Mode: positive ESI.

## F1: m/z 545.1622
strong (>30%): 545.1618 [C25H30NaO12+ precursor]
medium (5-30%): 217.0470 [C10H10NaO4+] 365.2655
weak (<5%): 81.0703 [C6H9+] 83.0860 [C6H11+] 95.0859 [C7H11+] 127.0391 [C6H7O3+] 163.0748 [C10H11O2+] 172.0495 [C9H9NaO2+•] 172.0682 173.0573 [C9H10NaO2+] 181.0494 [C9H9O4+] 182.0531 203.0528 [C6H12NaO6+] 203.0686 [C10H12NaO3+] 247.0587 [C11H12NaO5+] 259.0579 [C12H12NaO5+] 289.0688 [C13H14NaO6+] 299.0880 319.0790 [C14H16NaO7+] 343.1726 345.0958 [C16H18NaO7+] 361.0885 [C16H18NaO8+ loss of C9H12O4] 367.2791 383.0947 [C15H20NaO10+ loss of C10H10O2] 383.2761 515.1160 [C23H24NaO12+ loss of C2H6]
Ion formula probably C25H30NaO12+. Confidence 0.80. Retention time: 220 s.

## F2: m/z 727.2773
strong (>30%): 533.2352 [C26H38NaO10+ loss of C6H10O7] 727.2784 [C32H48NaO17+ precursor]
medium (5-30%): 81.0703 [C6H9+] 85.0290 [C4H5O2+] 105.0704 [C8H9+] 147.0440 [C9H7O2+] 148.0478 195.0647 [C10H11O4+] 287.0535 [C13H12NaO6+] 371.1662 691.2545 709.2599
weak (<5%): 93.0697 [C7H9+] 95.0863 107.0853 [C8H11+] 109.1019 [C8H13+] 119.0860 [C9H11+] 121.1017 [C9H13+] 159.1174 165.0547 [C9H9O3+] 177.0549 204.1822 279.9740 345.3797 378.0142 464.8338 513.2152 [C19H38NaO14+] 515.2247 [C26H36NaO9+]
Ion formula probably C32H48NaO17+. Confidence 0.86. Retention time: 220 s.

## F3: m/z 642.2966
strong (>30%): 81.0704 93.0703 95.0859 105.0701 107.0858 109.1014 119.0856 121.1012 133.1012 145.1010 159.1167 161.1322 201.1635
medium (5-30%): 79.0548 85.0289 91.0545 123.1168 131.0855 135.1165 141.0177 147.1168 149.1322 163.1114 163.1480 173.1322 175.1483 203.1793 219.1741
Candidate ion formulas, none certain: C27H48NO16+ (100% of fragment height). Assuming C27H48NO16+: assigned ions: 219.1741 C15H23O+, 203.1793 C15H23+, 201.1635 C15H21+, 175.1483 C13H19+, 173.1322 C13H17+, 163.1480 C12H19+, 163.1114 C11H15O+, 161.1322 C12H17+, 159.1167 C12H15+, 149.1322 C11H17+, 147.1168 C11H15+, 145.1010 C11H13+, 141.0177 C6H5O4+, 135.1165 C10H15+, 133.1012 C10H13+, 131.0855 C10H11+, 123.1168 C9H15+, 121.1012 C9H13+, 119.0856 C9H11+, 109.1014 C8H13+, 107.0858 C8H11+, 105.0701 C8H9+, 95.0859 C7H11+, 93.0703 C7H9+, 91.0545 C7H7+, 85.0289 C4H5O2+, 81.0704 C6H9+, 79.0548 C6H7+. Retention time: 189 s.

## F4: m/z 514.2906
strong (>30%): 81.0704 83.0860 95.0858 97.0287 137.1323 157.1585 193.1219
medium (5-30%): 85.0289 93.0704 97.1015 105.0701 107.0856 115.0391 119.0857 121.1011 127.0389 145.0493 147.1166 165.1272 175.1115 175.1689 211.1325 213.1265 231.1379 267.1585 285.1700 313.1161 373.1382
Fragments with one fitting formula: 165.1272 C11H17O+, 157.1585 C10H21O+, 147.1166 C11H15+, 137.1323 C10H17+, 127.0389 C6H7O3+, 121.1011 C9H13+, 119.0857 C9H11+, 115.0391 C5H7O3+, 107.0856 C8H11+, 105.0701 C8H9+, 97.1015 C7H13+, 97.0287 C5H5O2+, 95.0858 C7H11+, 93.0704 C7H9+, 85.0289 C4H5O2+, 83.0860 C6H11+, 81.0704 C6H9+. Candidate ion formulas, none certain: C28H40N3O6+ (96% of fragment height); C26H45NO7P+ (96% of fragment height). Retention time: 206 s.

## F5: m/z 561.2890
strong (>30%): 109.1014 [C8H13+] 111.0443 [C6H7O2+] 119.0857 [C9H11+] 129.0546 [C6H9O3+] 135.1167 [C10H15+] 175.1480 [C13H19+] 193.1586 [C13H21O+] 211.1691 [C13H23O2+]
medium (5-30%): 81.0704 [C6H9+] 83.0496 [C5H7O+] 85.0289 [C4H5O2+] 95.0860 [C7H11+] 105.0701 [C8H9+] 107.0859 [C8H11+] 113.0599 [C6H9O2+] 117.0550 [C5H9O3+] 121.1012 [C9H13+] 123.0806 [C8H11O+] 133.1011 [C10H13+] 137.0960 [C9H13O+] 149.1322 [C11H17+] 151.1477 [C11H19+] 171.0649 [C8H11O4+] 189.0756 [C8H13O5+] 367.2825 385.2921 543.3098
weak (<5%): 83.0859 [C6H11+]
Ion C27H45O12+, likely [M+H]+ of C27H44O12; structure open. Confidence 0.80. Retention time: 222 s.
Chance of each structure for C27H44O12 [M+H]+: CC(=O)OC1C(C)OC(OCC2OC(OC(C)CCC3C(C)=CC(=O)CC3(C)C)C(O)C(O)C2O)C(O)C1O (in silico), p=0.10 | none of these, p=0.90

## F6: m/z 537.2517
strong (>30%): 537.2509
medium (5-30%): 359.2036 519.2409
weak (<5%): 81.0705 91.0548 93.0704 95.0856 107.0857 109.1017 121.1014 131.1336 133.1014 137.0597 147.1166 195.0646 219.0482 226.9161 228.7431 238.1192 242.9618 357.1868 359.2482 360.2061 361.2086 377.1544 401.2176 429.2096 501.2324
Neutral losses: H2O to 519.2409. Candidate ion formulas, none certain: C25H43N2NaO5PS+ (97% of fragment height). If right, neutral C25H43N2O5PS, [M+Na]+. Assuming C25H43N2NaO5PS+: fragment formulas: 519.2409 C25H41N2NaO4PS+, 359.2036 C22H31O2S+, 107.0857 C8H11+, 95.0856 C7H11+, 81.0705 C6H9+. Retention time: 196 s.

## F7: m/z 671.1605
strong (>30%): 393.0961 [C22H17O7+] 495.1285 [C26H23O10+ loss of C6H8O6]
medium (5-30%): 81.0705 [C6H9+] 95.0861 [C7H11+] 107.0859 [C8H11+] 109.1017 [C8H13+] 121.1014 [C9H13+] 123.1171 [C9H15+] 163.0757 [C10H11O2+] 183.0283 [C8H7O5+] 190.0628 219.1026 [C13H15O3+] 253.0848 301.0343 [C15H9O7+] 354.0727 378.0757 391.0815 [C22H15O7+] 392.0918 407.1132 [C23H19O7+] 435.1078 [C24H19O8+] 463.0996 467.1337 [C25H23O9+]
weak (<5%): 85.0289 [C4H5O2+] 97.1018 [C7H13+] 137.0595 [C8H9O2+] 189.0550 [C11H9O3+] 189.0916 [C12H13O2+] 353.0649 [C19H13O7+]
Ion C32H31O16+, likely [M+H]+ of C32H30O16; structure open. Confidence 0.79. Retention time: 238 s.

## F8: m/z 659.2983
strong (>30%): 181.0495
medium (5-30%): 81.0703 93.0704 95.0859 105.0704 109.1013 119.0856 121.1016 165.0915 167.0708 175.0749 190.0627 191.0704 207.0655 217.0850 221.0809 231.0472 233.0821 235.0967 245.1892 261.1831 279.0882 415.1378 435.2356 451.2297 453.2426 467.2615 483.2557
Fragments with one fitting formula: 167.0708 C9H11O3+, 165.0915 C10H13O2+, 121.1016 C9H13+, 119.0856 C9H11+, 109.1013 C8H13+, 105.0704 C8H9+, 95.0859 C7H11+, 93.0704 C7H9+, 81.0703 C6H9+. Retention time: 243 s.

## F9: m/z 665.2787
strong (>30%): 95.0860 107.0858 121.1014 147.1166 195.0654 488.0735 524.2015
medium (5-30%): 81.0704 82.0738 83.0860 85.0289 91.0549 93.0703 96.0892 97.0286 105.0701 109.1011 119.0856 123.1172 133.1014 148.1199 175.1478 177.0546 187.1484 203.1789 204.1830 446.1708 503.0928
Fragments with one fitting formula: 147.1166 C11H15+, 133.1014 C10H13+, 123.1172 C9H15+, 121.1014 C9H13+, 119.0856 C9H11+, 109.1011 C8H13+, 107.0858 C8H11+, 105.0701 C8H9+, 97.0286 C5H5O2+, 95.0860 C7H11+, 93.0703 C7H9+, 91.0549 C7H7+, 85.0289 C4H5O2+, 83.0860 C6H11+, 81.0704 C6H9+. Retention time: 240 s.

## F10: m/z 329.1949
strong (>30%): 85.0289 [C4H5O2+] 107.0857 [C8H11+] 109.1013 [C8H13+] 121.1012 [C9H13+] 149.1322 [C11H17+ loss of C6H12O6]
medium (5-30%): 81.0703 [C6H9+] 91.0546 [C7H7+] 93.0702 [C7H9+] 95.0858 [C7H11+] 97.0287 [C5H5O2+] 105.0702 [C8H9+] 111.0806 [C7H11O+] 119.0857 [C9H11+] 123.1167 [C9H15+] 127.0390 [C6H7O3+] 145.0493 [C6H9O4+ loss of C11H20O2] 145.1012 [C11H13+ loss of C6H16O6] 147.1166 [C11H15+ loss of C6H14O6] 159.1165 [C12H15+ loss of C5H14O6] 161.1322 [C12H17+ loss of C5H12O6] 163.0599 [C6H11O5+ loss of C11H18O] 167.1428 [C11H19O+ loss of C6H10O5] 257.1536 [C17H21O2+ loss of H8O4] 275.1638 [C17H23O3+ loss of 3 H2O] 293.1746 [C17H25O4+ loss of 2 H2O] 311.1843
weak (<5%): 133.1012 [C10H13+ loss of C7H16O6] 329.1955 [C17H29O6+ precursor]
Ion formula probably C17H29O6+. This scan alone may not settle the call. Confidence 0.72. Retention time: 208 s.

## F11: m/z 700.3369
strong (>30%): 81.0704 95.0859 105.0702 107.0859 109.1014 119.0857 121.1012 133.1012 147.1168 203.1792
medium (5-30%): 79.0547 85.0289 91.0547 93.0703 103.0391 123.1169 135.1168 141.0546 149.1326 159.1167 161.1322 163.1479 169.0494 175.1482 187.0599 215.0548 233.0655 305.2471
Candidate ion formulas, none certain: C30H54NO17+ (100% of fragment height). Assuming C30H54NO17+: fragment formulas: 305.2471 C20H33O2+, 233.0655 C9H13O7+, 215.0548 C9H11O6+, 203.1792 C15H23+, 187.0599 C8H11O5+, 175.1482 C13H19+, 169.0494 C8H9O4+, 163.1479 C12H19+, 161.1322 C12H17+, 159.1167 C12H15+, 149.1326 C11H17+, 147.1168 C11H15+, 141.0546 C7H9O3+, 135.1168 C10H15+, 133.1012 C10H13+, 123.1169 C9H15+, 121.1012 C9H13+, 119.0857 C9H11+, 109.1014 C8H13+, 107.0859 C8H11+, 105.0702 C8H9+, 103.0391 C4H7O3+, 95.0859 C7H11+, 93.0703 C7H9+, 91.0547 C7H7+, 85.0289 C4H5O2+, 81.0704 C6H9+, 79.0547 C6H7+. Retention time: 216 s.

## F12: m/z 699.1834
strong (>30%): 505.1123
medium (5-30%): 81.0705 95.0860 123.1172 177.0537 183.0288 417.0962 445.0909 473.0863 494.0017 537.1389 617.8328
Fragments with one fitting formula: 123.1172 C9H15+, 95.0860 C7H11+, 81.0705 C6H9+. Retention time: 253 s.

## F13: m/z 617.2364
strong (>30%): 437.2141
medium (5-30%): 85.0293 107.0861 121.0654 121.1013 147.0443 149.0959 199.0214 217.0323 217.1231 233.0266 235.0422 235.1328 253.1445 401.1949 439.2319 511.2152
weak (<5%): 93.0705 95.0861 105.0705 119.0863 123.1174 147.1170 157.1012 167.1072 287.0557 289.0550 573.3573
Fragments with one fitting formula: 149.0959 C10H13O+, 121.1013 C9H13+, 121.0654 C8H9O+, 107.0861 C8H11+. Retention time: 241 s.

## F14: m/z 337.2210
strong (>30%): 83.0860 [C6H11+] 232.0703
medium (5-30%): 81.0705 [C6H9+] 97.1016 [C7H13+] 157.1585 [C10H21O+ loss of C6H12O6] 214.1434 305.0993
weak (<5%): 85.0289 168.1384 175.1694 217.0469
Ion formula probably C16H33O7+. Another ion of the same compound would help confirm this. Confidence 0.81. Retention time: 196 s.

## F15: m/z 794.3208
strong (>30%): 167.0700 [C9H11O3+] 181.0493 [C9H9O4+] 191.0701 [C11H11O3+]
medium (5-30%): 131.0488 [C9H7O+] 137.0598 [C8H9O2+] 161.0596 [C10H9O2+] 163.0751 [C10H11O2+] 173.0596 [C11H9O2+] 179.0701 [C10H11O3+] 187.0751 [C12H11O2+] 195.0655 [C10H11O4+] 205.0859 [C12H13O3+] 209.0808 [C11H13O4+] 217.0856 [C13H13O3+] 219.1020 [C13H15O3+] 233.0803 [C13H13O4+] 235.0969 [C13H15O4+] 263.0910 [C14H15O5+] 357.1334 [C20H21O6+] 385.1276 [C21H21O7+] 399.1434 [C22H23O7+] 417.1545 [C22H25O8+]
weak (<5%): 145.0647 [C10H9O+] 159.0801 [C11H11O+] 175.0753 [C11H11O2+] 203.0712 [C12H11O3+] 207.1018 [C12H15O3+] 325.1071 [C19H17O5+]
[M+NH4]+ of C38H48O17; a weak lead is COc1cc(C(O)C(CO)Oc2c(OC)cc(C3OC(c4cc(OC)c(O)c(OC)c4)C4COCC34)cc2OC)ccc1OC1OC(CO)C(O)C(O)C1O or something close to it. Class: Lignan glycosides. Confidence 0.51. Retention time: 219 s.

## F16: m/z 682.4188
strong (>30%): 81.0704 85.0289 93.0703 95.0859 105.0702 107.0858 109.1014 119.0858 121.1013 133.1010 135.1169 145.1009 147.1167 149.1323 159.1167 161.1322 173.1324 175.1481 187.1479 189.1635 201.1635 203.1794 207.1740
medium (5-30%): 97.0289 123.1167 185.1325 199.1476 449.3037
Fragments with one fitting formula: 173.1324 C13H17+, 161.1322 C12H17+, 159.1167 C12H15+, 149.1323 C11H17+, 147.1167 C11H15+, 145.1009 C11H13+, 135.1169 C10H15+, 133.1010 C10H13+, 123.1167 C9H15+, 121.1013 C9H13+, 119.0858 C9H11+, 109.1014 C8H13+, 107.0858 C8H11+, 105.0702 C8H9+, 97.0289 C5H5O2+, 95.0859 C7H11+, 93.0703 C7H9+, 85.0289 C4H5O2+, 81.0704 C6H9+. Retention time: 234 s.

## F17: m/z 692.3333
strong (>30%): 81.0340 [C5H5O+] 83.0860 [C6H11+] 85.0289 [C4H5O2+] 97.0288 [C5H5O2+] 109.0286 [C6H5O2+] 127.0391 [C6H7O3+] 157.1586 [C10H21O+] 303.0705 [C12H15O9+]
medium (5-30%): 81.0704 [C6H9+] 85.1017 [C6H13+] 97.1016 [C7H13+] 99.0442 [C5H7O2+] 113.0235 [C5H5O3+] 131.0336 [C5H7O4+] 137.1324 [C10H17+] 145.0493 [C6H9O4+] 159.0290 [C6H7O5+] 167.1429 [C11H19O+] 173.0444 [C7H9O5+] 175.1691 [C10H23O2+] 229.0704 [C10H13O6+] 239.0539 247.0814 [C10H15O7+] 257.0652 [C11H13O7+] 275.0757 [C11H15O8+] 285.0604 [C12H13O8+] 321.0811 [C12H17O10+] 333.1909 [C16H29O7+]
Ion formula probably C28H54NO18+. Confidence 0.57. Retention time: 189 s.
Chance of each structure for C28H50O18 [M+NH4]+: CC(C)CCCCCCC(=O)OC1(OC2C(CO)OC(OC3C(CO)OC(O)C(O)C3O)C(O)C2O)OC(CO)C(O)C(O)C1O, p=0.21 | CCCCCCCCCC(=O)OC1(OC2C(CO)OC(OC3C(CO)OC(O)C(O)C3O)C(O)C2O)OC(CO)C(O)C(O)C1O, p=0.09 | COC(=O)CCCCCCCCOC1OC(CO)C(OC2OC(CO)C(O)C(OC3OC(CO)C(O)C(O)C3O)C2O)C(O)C1O, p=0.09 | COC(=O)CCCCCCCCOC1OC(COC2OC(CO)C(O)C(O)C2O)C(O)C(OC2OC(CO)C(O)C(O)C2O)C1O, p=0.03 | none of these, p=0.58

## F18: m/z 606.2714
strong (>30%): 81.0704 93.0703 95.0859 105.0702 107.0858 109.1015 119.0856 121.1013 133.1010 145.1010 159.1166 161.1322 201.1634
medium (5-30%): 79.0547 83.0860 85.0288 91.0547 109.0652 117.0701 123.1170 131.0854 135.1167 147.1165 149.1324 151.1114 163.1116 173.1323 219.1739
Fragments with one fitting formula: 173.1323 C13H17+, 163.1116 C11H15O+, 161.1322 C12H17+, 159.1166 C12H15+, 149.1324 C11H17+, 147.1165 C11H15+, 145.1010 C11H13+, 135.1167 C10H15+, 133.1010 C10H13+, 131.0854 C10H11+, 123.1170 C9H15+, 121.1013 C9H13+, 119.0856 C9H11+, 117.0701 C9H9+, 109.1015 C8H13+, 109.0652 C7H9O+, 107.0858 C8H11+, 105.0702 C8H9+, 95.0859 C7H11+, 93.0703 C7H9+, 91.0547 C7H7+, 85.0288 C4H5O2+, 83.0860 C6H11+, 81.0704 C6H9+, 79.0547 C6H7+. Retention time: 218 s.

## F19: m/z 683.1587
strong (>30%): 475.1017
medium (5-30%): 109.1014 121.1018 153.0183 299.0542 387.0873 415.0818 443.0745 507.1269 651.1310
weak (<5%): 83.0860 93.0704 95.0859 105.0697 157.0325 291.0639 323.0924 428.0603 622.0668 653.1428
Fragments with one fitting formula: 121.1018 C9H13+, 109.1014 C8H13+. Candidate ion formulas, none certain: C31H32NaO16+ (91% of fragment height). Retention time: 254 s.

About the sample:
Source: Stachytarpheta cayennensis
Instrument: Q Exactive
Sample: material: plant; extract: methanol-water (4:1); method: C18 reverse phase, positive mode, Q Exactive; latitude and longitude as deposited: 21.59 N, 157.96 W
Project: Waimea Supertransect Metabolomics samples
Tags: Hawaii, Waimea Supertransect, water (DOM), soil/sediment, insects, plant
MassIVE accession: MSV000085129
